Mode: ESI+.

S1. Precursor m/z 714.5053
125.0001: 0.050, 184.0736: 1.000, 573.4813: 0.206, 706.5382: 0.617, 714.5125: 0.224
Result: Tentative composition C39H73NO8P+. A better scan would help confirm this. tR 351 s.

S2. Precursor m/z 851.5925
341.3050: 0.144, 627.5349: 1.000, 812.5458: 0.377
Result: Probably SQDG 36:0, C45H86O12S, as [M+H]+. tR 359 s.

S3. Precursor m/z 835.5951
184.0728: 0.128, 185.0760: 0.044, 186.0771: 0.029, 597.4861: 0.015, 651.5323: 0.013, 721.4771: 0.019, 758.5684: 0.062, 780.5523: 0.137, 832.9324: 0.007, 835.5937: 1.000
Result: Tentative composition C47H84N2O8P+. tR 369 s.

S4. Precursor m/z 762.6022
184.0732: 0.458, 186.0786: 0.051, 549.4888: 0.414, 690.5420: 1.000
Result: C42H85NO8P+; most likely C42H84NO8P as [M+H]+. No structure assigned. Likely class: Glycerophospholipids. tR 370 s.

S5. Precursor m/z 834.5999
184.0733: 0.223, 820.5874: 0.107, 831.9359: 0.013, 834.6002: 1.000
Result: C48H85NO8P+; most likely C48H84NO8P as [M+H]+. No structure assigned. Likely class: Glycerophospholipids. tR 382 s.

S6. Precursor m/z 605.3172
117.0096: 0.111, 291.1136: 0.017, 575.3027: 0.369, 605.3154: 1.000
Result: Ranked ion formulas (unconfirmed): C33H51O6P2+ (score 0.25, explains 94%). Mass differences fit CH2O to 575.3027. tR 388 s.

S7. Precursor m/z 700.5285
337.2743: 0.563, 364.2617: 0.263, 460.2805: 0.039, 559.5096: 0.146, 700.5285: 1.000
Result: A weak lead: PE O-34:3, C39H74NO7P, [M+H]+. tR 401 s.

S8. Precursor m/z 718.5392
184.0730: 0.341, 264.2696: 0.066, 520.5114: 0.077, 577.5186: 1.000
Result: Tentative composition C39H77NO8P+. Likely class: Glycerophospholipids. tR 406 s.

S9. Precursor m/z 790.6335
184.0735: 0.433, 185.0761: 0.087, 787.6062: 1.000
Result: Ion formula C44H89NO8P+; adduct and structure open. tR 407 s.

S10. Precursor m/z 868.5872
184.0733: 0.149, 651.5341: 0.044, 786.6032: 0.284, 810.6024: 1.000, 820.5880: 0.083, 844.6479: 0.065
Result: Tentative composition C51H83NO8P+. tR 408 s.

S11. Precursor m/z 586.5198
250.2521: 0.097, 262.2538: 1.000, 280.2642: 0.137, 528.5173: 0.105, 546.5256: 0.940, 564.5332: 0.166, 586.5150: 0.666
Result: A weak lead: Cer 36:2;O2, C36H69NO3, [M+Na]+. tR 416 s.

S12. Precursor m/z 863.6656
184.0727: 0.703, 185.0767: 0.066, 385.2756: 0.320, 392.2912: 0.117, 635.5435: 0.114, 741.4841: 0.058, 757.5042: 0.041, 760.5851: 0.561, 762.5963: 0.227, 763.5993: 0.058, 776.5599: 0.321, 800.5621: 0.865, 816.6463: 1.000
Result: A weak lead: PC O-42:7, C50H88NO7P, [M+NH4]+. tR 423 s.

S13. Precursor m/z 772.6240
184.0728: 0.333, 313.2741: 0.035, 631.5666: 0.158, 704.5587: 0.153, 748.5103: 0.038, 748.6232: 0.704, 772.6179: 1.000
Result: Tentative composition C44H87NO7P+. tR 451 s.

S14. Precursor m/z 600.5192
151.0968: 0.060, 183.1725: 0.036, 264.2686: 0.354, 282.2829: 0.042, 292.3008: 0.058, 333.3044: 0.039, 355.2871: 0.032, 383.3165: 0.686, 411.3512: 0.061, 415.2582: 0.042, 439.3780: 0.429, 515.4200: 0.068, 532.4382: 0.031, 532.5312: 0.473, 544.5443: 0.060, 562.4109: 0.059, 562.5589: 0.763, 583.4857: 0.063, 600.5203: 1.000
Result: Tentative composition C35H70NO6+. Likely class: Glycerolipids. tR 460 s.

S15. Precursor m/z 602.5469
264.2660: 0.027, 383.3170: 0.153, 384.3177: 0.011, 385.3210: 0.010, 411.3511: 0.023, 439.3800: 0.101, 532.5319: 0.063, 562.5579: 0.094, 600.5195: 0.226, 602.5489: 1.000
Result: Tentative composition C37H73NNaO3+. This ion alone may not settle the call. tR 461 s.

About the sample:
Run type: pooled QC
Dataset: Metabolomics Workbench ST000682 - GNPS - Retinal tissue knockout to study efflux of cholesterol (AGCA1/G1 double KO - TY and LysM cre) - part II
